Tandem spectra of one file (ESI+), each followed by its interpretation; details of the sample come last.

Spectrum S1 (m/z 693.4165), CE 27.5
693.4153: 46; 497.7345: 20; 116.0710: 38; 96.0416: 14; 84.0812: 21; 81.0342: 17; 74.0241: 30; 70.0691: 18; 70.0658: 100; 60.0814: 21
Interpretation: Small ions: 116.0710 C5H10NO2+, 84.0812 C5H10N+, 74.0241 C2H4NO2+, 60.0814 C3H10N+. Often a marker: 84.0812 (lysine or pipecolate immonium); isomers are possible.

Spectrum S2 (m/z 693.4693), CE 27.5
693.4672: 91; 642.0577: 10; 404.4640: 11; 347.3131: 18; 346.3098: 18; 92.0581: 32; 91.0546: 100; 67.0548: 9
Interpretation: Small ions: 91.0546 C7H7+, 67.0548 C5H7+. Often a marker: 91.0546 (benzyl or tropylium); isomers are possible.

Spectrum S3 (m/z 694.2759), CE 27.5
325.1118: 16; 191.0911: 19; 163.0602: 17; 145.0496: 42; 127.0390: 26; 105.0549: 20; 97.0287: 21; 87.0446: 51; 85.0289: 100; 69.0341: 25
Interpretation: Likely formula C26H44O20 ([M+NH4]+, ion C26H48NO20+). Confidence 0.82.
Ranked candidates for C26H47NO20 [M+H]+: 0.05 CC(=O)NC1C(OC(C(O)CO)C(O)C(O)CO)OC(CO)C(OC2OC(CO)C(O)C(O)C2O)C1OC1OC(C)C(O)C(O)C1O | 0.04 CC(=O)NC1C(OC(C(O)CO)C(O)C(O)CO)OC(CO)C(OC2OC(C)C(O)C(O)C2O)C1OC1OC(CO)C(O)C(O)C1O | 0.03 CC(=O)NC1C(OC(CO)C(O)C(O)C(O)CO)OC(CO)C(OC2OC(CO)C(O)C(O)C2O)C1OC1OC(C)C(O)C(O)C1O | 0.88 something else
Peak formulas, by exact mass: 69.0341 C4H5O+ | 85.0289 C4H5O2+ | 87.0446 C4H7O2+ | 97.0287 C5H5O2+ | 105.0549 C4H9O3+ | 127.0390 C6H7O3+ | 145.0496 C6H9O4+ | 163.0602 C6H11O5+ | 191.0911 C8H15O5+

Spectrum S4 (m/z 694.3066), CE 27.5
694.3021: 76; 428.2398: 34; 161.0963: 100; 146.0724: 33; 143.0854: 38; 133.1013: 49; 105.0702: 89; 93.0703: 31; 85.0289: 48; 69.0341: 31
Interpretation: Small ions: 143.0854 C11H11+, 133.1013 C10H13+, 105.0702 C8H9+, 93.0703 C7H9+, 85.0289 C4H5O2+, 69.0341 C4H5O+.

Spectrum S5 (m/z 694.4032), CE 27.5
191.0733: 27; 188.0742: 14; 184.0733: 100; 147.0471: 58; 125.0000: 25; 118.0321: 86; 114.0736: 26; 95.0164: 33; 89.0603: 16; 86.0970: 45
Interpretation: Small ions: 89.0603 C4H9O2+, 86.0970 C5H12N+. Often a marker: 89.0603 (polyethylene glycol unit); isomers are possible.

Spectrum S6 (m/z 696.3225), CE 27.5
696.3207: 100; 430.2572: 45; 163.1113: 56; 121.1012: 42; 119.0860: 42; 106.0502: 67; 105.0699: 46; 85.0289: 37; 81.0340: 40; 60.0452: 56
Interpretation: Best ion formula, uncertain: C34H50NO14+. Confidence 0.77.
Peak formulas, by exact mass: 60.0452 C2H6NO+ | 81.0340 C5H5O+ | 85.0289 C4H5O2+ | 105.0699 C8H9+ | 106.0502 C3H8NO3+ | 119.0860 C9H11+ | 121.1012 C9H13+ | 163.1113 C11H15O+ | 430.2572 C22H38O8+• | 696.3207 precursor

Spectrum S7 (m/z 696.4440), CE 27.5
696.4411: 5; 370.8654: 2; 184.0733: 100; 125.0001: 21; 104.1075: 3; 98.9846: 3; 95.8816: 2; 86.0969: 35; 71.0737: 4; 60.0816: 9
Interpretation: Tentative formulas, best first: C34H67NO11P+ (70% of fragment height); C39H63NNaO8+ (67% of fragment height). Top candidate: [M+H]+ of C34H66NO11P. Under C34H67NO11P+: fragment formulas: 184.0733 C5H15NO4P+, 125.0001 C2H6O4P+, 86.0969 C5H12N+, 60.0816 C3H10N+.

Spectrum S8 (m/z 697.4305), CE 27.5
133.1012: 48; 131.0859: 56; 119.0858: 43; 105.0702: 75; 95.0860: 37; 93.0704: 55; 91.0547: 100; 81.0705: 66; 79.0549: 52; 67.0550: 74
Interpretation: Small ions: 133.1012 C10H13+, 131.0859 C10H11+, 119.0858 C9H11+, 105.0702 C8H9+, 95.0860 C7H11+, 93.0704 C7H9+, 91.0547 C7H7+, 81.0705 C6H9+, 79.0549 C6H7+. Often a marker: 91.0547 (benzyl or tropylium); isomers are possible.

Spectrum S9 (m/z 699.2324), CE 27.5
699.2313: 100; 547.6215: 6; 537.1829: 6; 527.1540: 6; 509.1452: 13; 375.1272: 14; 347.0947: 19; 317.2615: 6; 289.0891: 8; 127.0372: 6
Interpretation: Precursor loses C12H20O10 to 375.1272.

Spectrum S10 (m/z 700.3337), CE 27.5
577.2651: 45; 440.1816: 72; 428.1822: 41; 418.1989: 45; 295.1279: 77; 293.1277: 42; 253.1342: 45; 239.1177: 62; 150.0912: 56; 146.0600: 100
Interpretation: Best ion formula, uncertain: C38H46N5O8+. Confidence 0.57.
Peak formulas, by exact mass: 146.0600 C9H8NO+ | 150.0912 C9H12NO+ | 239.1177 C15H15N2O+ | 253.1342 C16H17N2O+ | 293.1277 C16H15N5O+• | 295.1279 C12H17N5O4+• | 418.1989 C21H28N3O6+ | 428.1822 C22H26N3O6+ | 440.1816 C23H26N3O6+ | 577.2651 C31H37N4O7+

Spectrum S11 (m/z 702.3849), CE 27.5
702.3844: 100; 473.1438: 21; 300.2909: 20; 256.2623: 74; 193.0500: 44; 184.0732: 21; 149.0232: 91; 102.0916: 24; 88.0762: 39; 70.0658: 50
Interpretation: Small ions: 149.0232 C8H5O3+, 102.0916 C5H12NO+, 88.0762 C4H10NO+, 70.0658 C4H8N+. Often a marker: 149.0232 (phthalate), 70.0658 (proline immonium); isomers are possible.

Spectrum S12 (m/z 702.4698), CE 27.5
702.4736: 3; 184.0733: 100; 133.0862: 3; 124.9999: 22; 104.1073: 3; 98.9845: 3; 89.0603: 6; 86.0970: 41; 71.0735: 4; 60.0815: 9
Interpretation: Best ion formula, uncertain: C37H69NO9P+.
Peak formulas, by exact mass: 60.0815 C3H10N+ | 86.0970 C5H12N+ | 124.9999 C2H6O4P+ | 184.0733 C5H15NO4P+ | 702.4736 precursor

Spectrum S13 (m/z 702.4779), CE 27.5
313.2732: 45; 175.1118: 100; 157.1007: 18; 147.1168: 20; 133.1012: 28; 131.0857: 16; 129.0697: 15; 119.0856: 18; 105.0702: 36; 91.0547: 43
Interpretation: Small ions: 147.1168 C11H15+, 133.1012 C10H13+, 131.0857 C10H11+, 129.0697 C10H9+, 119.0856 C9H11+, 105.0702 C8H9+, 91.0547 C7H7+. Often a marker: 91.0547 (benzyl or tropylium); isomers are possible.

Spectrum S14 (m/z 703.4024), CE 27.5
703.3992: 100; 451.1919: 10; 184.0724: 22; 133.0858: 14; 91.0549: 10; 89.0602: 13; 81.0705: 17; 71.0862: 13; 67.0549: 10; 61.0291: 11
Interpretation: Small ions: 133.0858 C6H13O3+, 91.0549 C7H7+, 89.0602 C4H9O2+, 81.0705 C6H9+, 71.0862 C5H11+. Often a marker: 133.0858 (polyethylene glycol unit), 91.0549 (benzyl or tropylium), 89.0602 (polyethylene glycol unit); isomers are possible.

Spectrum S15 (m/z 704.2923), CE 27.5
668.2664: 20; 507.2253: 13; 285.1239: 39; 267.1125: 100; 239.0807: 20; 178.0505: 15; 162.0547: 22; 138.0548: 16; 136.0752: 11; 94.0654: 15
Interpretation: Small ions: 138.0548 C7H8NO2+, 94.0654 C6H8N+.

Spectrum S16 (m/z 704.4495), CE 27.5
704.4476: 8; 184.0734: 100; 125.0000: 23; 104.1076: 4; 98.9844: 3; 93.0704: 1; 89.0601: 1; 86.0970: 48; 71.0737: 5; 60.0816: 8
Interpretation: Tentatively the lipid PC 28:3;O2 (C36H66NO10P, [M+H]+). Confidence 0.66.
Peak formulas, by exact mass: 60.0816 C3H10N+ | 86.0970 C5H12N+ | 125.0000 C2H6O4P+ | 184.0734 C5H15NO4P+ | 704.4476 precursor

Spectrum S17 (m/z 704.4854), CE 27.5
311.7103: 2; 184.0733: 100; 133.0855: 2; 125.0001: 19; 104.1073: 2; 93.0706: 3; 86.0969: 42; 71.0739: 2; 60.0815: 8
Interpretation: Tentative formulas, best first: C37H71NO9P+ (77% of fragment height). Top candidate: [M+H]+ of C37H70NO9P. Under C37H71NO9P+: main product ions: 184.0733 C5H15NO4P+, 125.0001 C2H6O4P+, 86.0969 C5H12N+, 60.0815 C3H10N+.

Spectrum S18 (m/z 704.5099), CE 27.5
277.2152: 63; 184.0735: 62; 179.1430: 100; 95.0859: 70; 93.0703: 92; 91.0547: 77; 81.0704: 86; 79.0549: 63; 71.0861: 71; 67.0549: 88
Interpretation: Small ions: 95.0859 C7H11+, 93.0703 C7H9+, 91.0547 C7H7+, 81.0704 C6H9+, 79.0549 C6H7+, 71.0861 C5H11+. Often a marker: 91.0547 (benzyl or tropylium); isomers are possible.

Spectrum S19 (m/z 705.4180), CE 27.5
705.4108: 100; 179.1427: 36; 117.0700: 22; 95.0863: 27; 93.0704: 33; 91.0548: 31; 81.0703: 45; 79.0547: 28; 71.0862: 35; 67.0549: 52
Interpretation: Small ions: 117.0700 C9H9+, 93.0704 C7H9+, 91.0548 C7H7+, 81.0703 C6H9+, 79.0547 C6H7+, 71.0862 C5H11+. Often a marker: 91.0548 (benzyl or tropylium); isomers are possible.

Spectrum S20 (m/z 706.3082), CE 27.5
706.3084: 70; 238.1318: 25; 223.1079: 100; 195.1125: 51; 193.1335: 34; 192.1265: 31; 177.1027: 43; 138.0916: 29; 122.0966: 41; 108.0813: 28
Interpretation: Small ions: 138.0916 C8H12NO+, 122.0966 C8H12N+, 108.0813 C7H10N+.

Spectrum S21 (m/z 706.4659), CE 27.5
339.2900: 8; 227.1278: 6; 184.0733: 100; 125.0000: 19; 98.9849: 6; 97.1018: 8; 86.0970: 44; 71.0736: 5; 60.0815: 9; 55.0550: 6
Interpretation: The ion is C36H69NO10P+. Class: Glycerophospholipids. Confidence 0.98.
Peak formulas, by exact mass: 55.0550 C4H7+ | 60.0815 C3H10N+ | 86.0970 C5H12N+ | 97.1018 C7H13+ | 98.9849 H4O4P+ | 125.0000 C2H6O4P+ | 184.0733 C5H15NO4P+ | 227.1278 C12H19O4+ | 339.2900 C21H39O3+

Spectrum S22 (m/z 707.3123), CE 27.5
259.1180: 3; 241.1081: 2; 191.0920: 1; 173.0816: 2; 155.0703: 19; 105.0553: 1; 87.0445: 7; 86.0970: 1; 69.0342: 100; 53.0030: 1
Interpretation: Small ions: 155.0703 C8H11O3+, 87.0445 C4H7O2+.

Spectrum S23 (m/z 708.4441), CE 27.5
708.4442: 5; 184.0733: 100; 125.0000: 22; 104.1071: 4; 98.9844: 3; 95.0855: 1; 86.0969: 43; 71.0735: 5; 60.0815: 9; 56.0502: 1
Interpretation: Best ion formula, uncertain: C35H67NO11P+.
Peak formulas, by exact mass: 60.0815 C3H10N+ | 86.0969 C5H12N+ | 125.0000 C2H6O4P+ | 184.0733 C5H15NO4P+ | 708.4442 precursor

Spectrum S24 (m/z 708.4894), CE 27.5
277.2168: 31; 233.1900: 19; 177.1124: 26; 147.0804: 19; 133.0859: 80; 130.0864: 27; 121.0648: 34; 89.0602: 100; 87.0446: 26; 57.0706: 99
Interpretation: Best ion formula, uncertain: C36H70NO12+. Confidence 0.87.
Peak formulas, by exact mass: 57.0706 C4H9+ | 87.0446 C4H7O2+ | 89.0602 C4H9O2+ | 121.0648 C8H9O+ | 133.0859 C6H13O3+ | 147.0804 C10H11O+ | 177.1124 C8H17O4+ | 233.1900 C16H25O+ | 277.2168 C18H29O2+

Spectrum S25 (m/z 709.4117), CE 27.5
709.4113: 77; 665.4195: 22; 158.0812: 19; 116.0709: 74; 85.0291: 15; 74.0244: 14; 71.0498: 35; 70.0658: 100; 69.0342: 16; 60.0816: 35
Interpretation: Small ions: 158.0812 C7H12NO3+, 116.0709 C5H10NO2+, 85.0291 C4H5O2+, 71.0498 C4H7O+. Often a marker: 85.0291 (the acylcarnitine marker); isomers are possible.

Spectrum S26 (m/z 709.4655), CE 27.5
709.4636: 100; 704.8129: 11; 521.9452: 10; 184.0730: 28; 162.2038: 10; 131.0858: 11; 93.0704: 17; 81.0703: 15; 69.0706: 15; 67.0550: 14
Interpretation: Small ions: 131.0858 C10H11+, 93.0704 C7H9+, 81.0703 C6H9+.

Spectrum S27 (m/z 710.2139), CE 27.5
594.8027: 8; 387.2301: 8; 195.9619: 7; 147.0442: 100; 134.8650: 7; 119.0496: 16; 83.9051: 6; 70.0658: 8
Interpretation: Best ion formula, uncertain: C28H40NO20+. Confidence 0.74.
Peak formulas, by exact mass: 119.0496 C8H7O+ | 147.0442 C9H7O2+

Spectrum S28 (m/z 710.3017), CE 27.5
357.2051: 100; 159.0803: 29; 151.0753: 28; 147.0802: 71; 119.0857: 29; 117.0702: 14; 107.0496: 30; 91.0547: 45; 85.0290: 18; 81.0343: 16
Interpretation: Small ions: 159.0803 C11H11O+, 119.0857 C9H11+, 117.0702 C9H9+, 107.0496 C7H7O+, 91.0547 C7H7+, 85.0290 C4H5O2+. Often a marker: 91.0547 (benzyl or tropylium); isomers are possible.

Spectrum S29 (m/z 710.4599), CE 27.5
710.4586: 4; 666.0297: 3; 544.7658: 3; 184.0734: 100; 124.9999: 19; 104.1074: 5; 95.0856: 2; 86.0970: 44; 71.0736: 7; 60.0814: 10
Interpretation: Tentative formulas, best first: C35H69NO11P+ (81% of fragment height). Top candidate: [M+H]+ of C35H68NO11P. Under C35H69NO11P+: fragments: 184.0734 C5H15NO4P+, 124.9999 C2H6O4P+, 104.1074 C5H14NO+, 86.0970 C5H12N+, 60.0814 C3H10N+.

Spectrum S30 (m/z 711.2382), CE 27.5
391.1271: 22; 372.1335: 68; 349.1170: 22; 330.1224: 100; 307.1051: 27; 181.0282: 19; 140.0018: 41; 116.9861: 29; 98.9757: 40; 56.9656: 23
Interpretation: Unassigned.

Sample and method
Species named by the depositors: Physcomitrium patens
Mass spectrometer: Q Exactive
Title: Reference metabolome of Physcomitrium patens, several tissues, redundant spectra removed
